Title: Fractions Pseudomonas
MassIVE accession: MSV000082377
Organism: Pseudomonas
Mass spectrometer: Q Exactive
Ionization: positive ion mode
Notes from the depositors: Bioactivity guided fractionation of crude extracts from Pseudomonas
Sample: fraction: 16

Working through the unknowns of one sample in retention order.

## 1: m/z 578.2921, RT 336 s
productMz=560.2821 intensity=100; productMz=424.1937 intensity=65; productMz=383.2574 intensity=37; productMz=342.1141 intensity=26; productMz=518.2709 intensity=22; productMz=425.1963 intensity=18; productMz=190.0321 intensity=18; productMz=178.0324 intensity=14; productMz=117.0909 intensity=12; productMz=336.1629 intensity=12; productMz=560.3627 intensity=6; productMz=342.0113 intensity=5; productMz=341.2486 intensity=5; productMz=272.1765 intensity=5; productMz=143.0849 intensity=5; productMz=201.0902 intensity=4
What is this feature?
Losses from the precursor: H2O to 560.2821, C2H4O2 to 518.2709. By mass alone: 117.0909 C6H13O2+. No confident formula. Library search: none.

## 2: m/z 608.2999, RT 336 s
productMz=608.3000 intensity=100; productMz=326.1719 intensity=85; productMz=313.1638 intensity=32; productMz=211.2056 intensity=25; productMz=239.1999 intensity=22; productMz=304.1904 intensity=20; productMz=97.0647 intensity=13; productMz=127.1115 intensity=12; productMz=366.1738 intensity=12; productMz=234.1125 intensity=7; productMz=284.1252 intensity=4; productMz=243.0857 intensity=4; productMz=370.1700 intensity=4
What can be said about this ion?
By mass alone: 127.1115 C8H15O+, 97.0647 C6H9O+. No confident formula. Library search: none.

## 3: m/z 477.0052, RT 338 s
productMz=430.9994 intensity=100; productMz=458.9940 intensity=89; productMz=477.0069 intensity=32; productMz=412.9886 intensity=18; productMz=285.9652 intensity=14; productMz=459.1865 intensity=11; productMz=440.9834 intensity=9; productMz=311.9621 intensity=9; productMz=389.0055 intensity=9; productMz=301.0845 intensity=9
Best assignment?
Losses from the precursor: H2O to 458.9940, CH2O2 to 430.9994, CH2O2 + H2O to 412.9886. No confident formula. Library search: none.

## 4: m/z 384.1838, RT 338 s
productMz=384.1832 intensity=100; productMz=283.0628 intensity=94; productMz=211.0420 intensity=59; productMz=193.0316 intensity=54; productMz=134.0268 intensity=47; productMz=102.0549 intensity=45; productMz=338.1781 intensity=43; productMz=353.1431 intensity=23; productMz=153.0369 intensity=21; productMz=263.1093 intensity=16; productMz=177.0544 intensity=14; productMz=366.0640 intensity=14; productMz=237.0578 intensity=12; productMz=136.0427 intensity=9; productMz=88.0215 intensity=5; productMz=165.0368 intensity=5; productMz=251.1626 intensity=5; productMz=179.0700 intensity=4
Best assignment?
Losses from the precursor: CH2O2 to 338.1781. Ion formula probably C19H30NO5S+.

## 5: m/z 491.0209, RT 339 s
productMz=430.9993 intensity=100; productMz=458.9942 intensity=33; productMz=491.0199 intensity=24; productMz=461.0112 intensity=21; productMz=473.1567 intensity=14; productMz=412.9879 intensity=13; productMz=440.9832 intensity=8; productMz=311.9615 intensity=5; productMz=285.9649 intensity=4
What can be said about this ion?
Losses from the precursor: CH2O to 461.0112, CH4O to 458.9942, C2H4O2 to 430.9993. No confident formula. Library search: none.

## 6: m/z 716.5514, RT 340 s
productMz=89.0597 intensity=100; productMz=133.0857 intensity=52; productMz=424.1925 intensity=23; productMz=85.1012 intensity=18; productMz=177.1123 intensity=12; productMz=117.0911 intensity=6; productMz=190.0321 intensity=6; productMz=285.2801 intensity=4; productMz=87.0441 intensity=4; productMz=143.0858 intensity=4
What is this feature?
[M+NH4]+ of C36H74O12; a weak lead is CCCCCCCCCCCCCCOCCOCCOCCOCCOCCOCCOCCOCCOCCOCCOCCO or something close to it. Likely class: Organooxygen compounds.
Candidates for C36H74O12 [M+NH4]+, with the chance of each: CCCCCCCCCCCCCCOCCOCCOCCOCCOCCOCCOCCOCCOCCOCCOCCO (0.67) | other (0.33)

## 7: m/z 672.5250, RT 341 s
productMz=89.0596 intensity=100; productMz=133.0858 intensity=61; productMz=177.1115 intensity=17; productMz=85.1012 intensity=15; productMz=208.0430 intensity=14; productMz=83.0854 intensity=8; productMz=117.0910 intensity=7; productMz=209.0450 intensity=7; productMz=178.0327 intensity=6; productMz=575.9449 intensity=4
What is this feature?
Fragments: 133.0858 C6H13O3+, 89.0596 C4H9O2+. [M+NH4]+ of C34H70O11; a weak lead is CCCCCCCCCCCCCCOCCOCCOCCOCCOCCOCCOCCOCCOCCOCCO or something close to it. Likely class: Organooxygen compounds.
Candidates for C34H70O11 [M+NH4]+, with the chance of each: CCCCCCCCCCCCCCOCCOCCOCCOCCOCCOCCOCCOCCOCCOCCO (0.56) | other (0.44)

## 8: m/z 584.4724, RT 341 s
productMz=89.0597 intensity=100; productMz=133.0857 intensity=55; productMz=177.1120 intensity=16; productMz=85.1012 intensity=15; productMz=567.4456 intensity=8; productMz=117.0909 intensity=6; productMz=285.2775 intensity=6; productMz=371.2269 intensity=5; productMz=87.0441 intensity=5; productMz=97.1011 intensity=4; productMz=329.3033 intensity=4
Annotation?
Assigned ions: 567.4456 C30H63O9+, 177.1120 C8H17O4+, 133.0857 C6H13O3+, 117.0909 C6H13O2+, 89.0597 C4H9O2+, 85.1012 C6H13+. [M+NH4]+ of C30H62O9; a weak lead is CCCCCCCCCCCCCCOCCOCCOCCOCCOCCOCCOCCOCCO or something close to it. Likely class: Organooxygen compounds.
Candidates for C30H62O9 [M+NH4]+, with the chance of each: CCCCCCCCCCCCCCOCCOCCOCCOCCOCCOCCOCCOCCO (0.65) | other (0.35)

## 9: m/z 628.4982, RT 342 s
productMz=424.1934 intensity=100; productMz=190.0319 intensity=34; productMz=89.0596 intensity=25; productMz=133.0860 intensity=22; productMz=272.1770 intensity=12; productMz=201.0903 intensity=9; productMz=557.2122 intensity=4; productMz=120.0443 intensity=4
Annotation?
By mass alone: 133.0860 C6H13O3+, 89.0596 C4H9O2+. No confident formula. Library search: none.

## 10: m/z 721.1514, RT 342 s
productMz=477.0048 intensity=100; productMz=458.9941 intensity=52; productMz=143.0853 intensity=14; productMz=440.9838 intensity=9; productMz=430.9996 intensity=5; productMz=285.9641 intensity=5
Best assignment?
By mass alone: 143.0853 C11H11+. Candidate ion formulas, none certain: C34H29N2O16+ (100% of fragment height). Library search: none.

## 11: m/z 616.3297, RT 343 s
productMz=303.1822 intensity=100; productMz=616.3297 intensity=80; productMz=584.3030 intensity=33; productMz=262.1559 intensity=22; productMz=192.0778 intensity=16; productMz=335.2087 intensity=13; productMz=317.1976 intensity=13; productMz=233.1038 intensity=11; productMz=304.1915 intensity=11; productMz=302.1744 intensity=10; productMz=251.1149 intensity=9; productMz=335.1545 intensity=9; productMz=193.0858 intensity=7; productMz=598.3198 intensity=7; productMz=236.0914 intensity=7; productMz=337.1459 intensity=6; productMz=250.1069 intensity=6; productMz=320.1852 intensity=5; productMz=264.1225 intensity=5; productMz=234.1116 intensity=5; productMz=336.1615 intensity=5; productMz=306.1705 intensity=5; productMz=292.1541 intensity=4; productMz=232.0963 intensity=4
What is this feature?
Losses from the precursor: CH4O to 584.3030. No confident formula. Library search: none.

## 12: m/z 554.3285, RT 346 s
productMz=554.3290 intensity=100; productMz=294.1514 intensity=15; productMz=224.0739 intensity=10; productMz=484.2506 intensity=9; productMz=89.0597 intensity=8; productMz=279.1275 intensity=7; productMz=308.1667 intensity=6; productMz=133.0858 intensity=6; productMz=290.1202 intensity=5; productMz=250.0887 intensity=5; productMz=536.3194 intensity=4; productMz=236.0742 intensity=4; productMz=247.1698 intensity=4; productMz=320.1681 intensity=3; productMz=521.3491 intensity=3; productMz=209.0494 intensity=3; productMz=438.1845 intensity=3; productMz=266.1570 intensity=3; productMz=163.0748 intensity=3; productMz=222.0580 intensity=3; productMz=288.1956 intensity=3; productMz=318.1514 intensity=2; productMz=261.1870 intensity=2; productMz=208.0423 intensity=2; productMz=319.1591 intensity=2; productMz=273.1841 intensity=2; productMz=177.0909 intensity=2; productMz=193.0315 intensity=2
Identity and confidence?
By mass alone: 133.0858 C6H13O3+, 89.0597 C4H9O2+. No confident formula. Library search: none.

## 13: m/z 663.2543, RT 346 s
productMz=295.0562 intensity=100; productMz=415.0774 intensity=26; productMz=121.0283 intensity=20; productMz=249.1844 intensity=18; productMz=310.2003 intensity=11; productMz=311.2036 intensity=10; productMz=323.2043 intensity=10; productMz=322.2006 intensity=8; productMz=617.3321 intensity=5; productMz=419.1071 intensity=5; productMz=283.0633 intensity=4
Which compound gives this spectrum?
Candidate ion formulas, none certain: C27H43N4O13S+ (96% of fragment height). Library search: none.

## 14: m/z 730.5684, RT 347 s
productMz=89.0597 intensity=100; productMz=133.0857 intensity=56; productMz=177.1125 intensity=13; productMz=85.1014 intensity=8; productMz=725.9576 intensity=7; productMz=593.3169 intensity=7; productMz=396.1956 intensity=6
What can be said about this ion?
[M+NH4]+ of C37H76O12; a weak lead is CCCCCCCCCCCCCCCOCCOCCOCCOCCOCCOCCOCCOCCOCCOCCOCCO or something close to it.
Candidates for C37H76O12 [M+NH4]+, with the chance of each: CCCCCCCCCCCCCCCOCCOCCOCCOCCOCCOCCOCCOCCOCCOCCOCCO (0.51) | other (0.49)

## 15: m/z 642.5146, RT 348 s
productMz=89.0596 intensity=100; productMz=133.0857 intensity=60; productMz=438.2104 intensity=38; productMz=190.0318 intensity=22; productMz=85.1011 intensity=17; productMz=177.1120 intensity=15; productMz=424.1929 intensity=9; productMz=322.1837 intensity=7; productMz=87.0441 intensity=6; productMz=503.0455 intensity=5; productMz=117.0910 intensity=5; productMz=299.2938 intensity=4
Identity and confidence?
Ion formula probably C33H72NO10+. This spectrum alone may not be enough to confirm it.
Candidates for C33H68O10 [M+NH4]+, with the chance of each: CCCCCCCCCCCCCCCOCCOCCOCCOCCOCCOCCOCCOCCOCCO (0.29) | other (0.71)

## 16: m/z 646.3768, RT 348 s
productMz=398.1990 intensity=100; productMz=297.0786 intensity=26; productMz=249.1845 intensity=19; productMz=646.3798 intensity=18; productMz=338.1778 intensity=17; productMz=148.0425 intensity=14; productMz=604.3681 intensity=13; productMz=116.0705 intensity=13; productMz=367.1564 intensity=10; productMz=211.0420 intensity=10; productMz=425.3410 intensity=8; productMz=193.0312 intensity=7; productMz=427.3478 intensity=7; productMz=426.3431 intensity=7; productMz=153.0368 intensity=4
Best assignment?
Candidate ion formulas, none certain: C36H56NO7S+ (93% of fragment height). If right, neutral C36H55NO7S, [M+H]+. Under C36H56NO7S+: main product ions: 398.1990 C20H32NO5S+, 338.1778 C18H28NO3S+, 297.0786 C14H17O5S+, 249.1845 C16H25O2+. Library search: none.

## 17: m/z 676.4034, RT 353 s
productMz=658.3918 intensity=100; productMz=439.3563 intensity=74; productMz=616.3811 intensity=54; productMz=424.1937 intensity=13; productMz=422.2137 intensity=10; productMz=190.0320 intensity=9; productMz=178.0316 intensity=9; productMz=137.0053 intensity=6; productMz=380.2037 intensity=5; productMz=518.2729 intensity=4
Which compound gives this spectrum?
Losses from the precursor: H2O to 658.3918, C2H4O2 to 616.3811. No confident formula. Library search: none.

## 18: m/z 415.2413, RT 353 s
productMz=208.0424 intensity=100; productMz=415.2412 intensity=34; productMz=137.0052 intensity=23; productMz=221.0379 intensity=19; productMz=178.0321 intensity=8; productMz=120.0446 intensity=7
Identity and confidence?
Candidate ion formulas, none certain: C24H35N2O2S+ (88% of fragment height). If right, neutral C24H34N2O2S, [M+H]+. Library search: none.

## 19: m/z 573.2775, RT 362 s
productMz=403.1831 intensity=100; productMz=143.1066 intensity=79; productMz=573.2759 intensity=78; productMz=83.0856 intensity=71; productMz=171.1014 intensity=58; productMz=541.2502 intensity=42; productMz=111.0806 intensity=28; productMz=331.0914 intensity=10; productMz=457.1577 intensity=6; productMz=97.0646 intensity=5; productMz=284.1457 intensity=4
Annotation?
Losses from the precursor: CH4O to 541.2502. By mass alone: 171.1014 C9H15O3+, 143.1066 C8H15O2+, 111.0806 C7H11O+, 97.0646 C6H9O+, 83.0856 C6H11+. Candidate ion formulas, none certain: C28H42N2NaO9+ (92% of fragment height). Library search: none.
